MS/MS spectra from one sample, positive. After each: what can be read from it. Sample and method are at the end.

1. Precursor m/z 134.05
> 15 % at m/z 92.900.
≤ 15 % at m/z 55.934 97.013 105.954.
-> Reads as inorganic or metal-containing ion. Estimated probability 0.80. Retention time: 3.6 min.

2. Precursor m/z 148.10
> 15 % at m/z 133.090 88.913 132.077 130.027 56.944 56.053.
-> Reads as inorganic or metal-containing ion. This scan alone may not settle the call. Estimated probability 0.78. Retention time: 3.6 min.

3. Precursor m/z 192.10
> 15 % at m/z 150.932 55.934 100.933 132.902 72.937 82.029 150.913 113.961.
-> Reads as inorganic or metal-containing ion. This scan alone may not settle the call. Estimated probability 0.78. Retention time: 3.6 min.

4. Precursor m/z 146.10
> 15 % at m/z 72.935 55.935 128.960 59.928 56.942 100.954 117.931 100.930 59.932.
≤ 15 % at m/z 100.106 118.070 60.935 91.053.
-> Reads as inorganic or metal-containing ion. Estimated probability 0.80. Retention time: 3.6 min.

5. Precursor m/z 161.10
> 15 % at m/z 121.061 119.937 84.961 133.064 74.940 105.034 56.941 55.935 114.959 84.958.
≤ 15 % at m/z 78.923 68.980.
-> Reads as inorganic or metal-containing ion. This scan alone may not settle the call. Estimated probability 0.78. Retention time: 3.6 min.

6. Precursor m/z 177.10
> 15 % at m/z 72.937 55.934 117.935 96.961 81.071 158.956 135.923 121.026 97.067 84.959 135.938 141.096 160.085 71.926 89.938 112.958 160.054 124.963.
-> Reads as inorganic or metal-containing ion. Estimated probability 0.80. Retention time: 3.6 min.

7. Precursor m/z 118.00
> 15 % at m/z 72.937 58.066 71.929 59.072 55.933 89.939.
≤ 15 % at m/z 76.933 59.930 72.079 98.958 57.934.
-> Reads as inorganic or metal-containing ion. Estimated probability 0.80. Retention time: 3.6 min.

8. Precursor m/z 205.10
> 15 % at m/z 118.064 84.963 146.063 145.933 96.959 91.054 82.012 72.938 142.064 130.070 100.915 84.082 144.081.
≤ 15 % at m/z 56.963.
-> Unassigned. Retention time: 3.6 min.

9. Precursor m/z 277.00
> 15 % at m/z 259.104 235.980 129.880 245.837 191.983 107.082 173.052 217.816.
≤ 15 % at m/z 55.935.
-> Reads as inorganic or metal-containing ion. This scan alone may not settle the call. Estimated probability 0.78. Retention time: 3.6 min.

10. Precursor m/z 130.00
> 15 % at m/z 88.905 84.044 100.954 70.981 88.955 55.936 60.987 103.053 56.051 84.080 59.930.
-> Reads as inorganic or metal-containing ion. Estimated probability 0.80. Retention time: 3.6 min.

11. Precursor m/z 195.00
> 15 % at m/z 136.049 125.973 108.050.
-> Reads as inorganic or metal-containing ion. This scan alone may not settle the call. Estimated probability 0.78. Retention time: 3.6 min.

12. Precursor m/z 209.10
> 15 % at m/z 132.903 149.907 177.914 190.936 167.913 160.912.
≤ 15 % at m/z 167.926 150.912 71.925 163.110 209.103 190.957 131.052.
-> Reads as inorganic or metal-containing ion. Estimated probability 0.80. Retention time: 3.6 min.

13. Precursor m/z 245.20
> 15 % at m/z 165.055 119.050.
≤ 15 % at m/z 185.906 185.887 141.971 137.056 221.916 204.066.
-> Reads as inorganic or metal-containing ion. This scan alone may not settle the call. Estimated probability 0.78. Retention time: 3.6 min.

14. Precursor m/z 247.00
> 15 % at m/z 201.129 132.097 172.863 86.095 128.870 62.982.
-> Reads as inorganic or metal-containing ion. This scan alone may not settle the call. Estimated probability 0.78. Retention time: 3.6 min.

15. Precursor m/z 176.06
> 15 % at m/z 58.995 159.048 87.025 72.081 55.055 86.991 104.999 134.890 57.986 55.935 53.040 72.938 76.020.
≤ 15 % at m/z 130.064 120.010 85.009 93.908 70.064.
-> Reads as inorganic or metal-containing ion. This scan alone may not settle the call. Estimated probability 0.78. Retention time: 3.6 min.

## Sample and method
Organism: Mus musculus
Acquired on: ABI Sciex 5600 TripleTOF
Run details: treatment: PCB126; genotype: wild type; material: serum; chromatography: Reversed phase; ACQUITY UPLC BEH C18 (100 x 2.1mm,1.7um)
Project: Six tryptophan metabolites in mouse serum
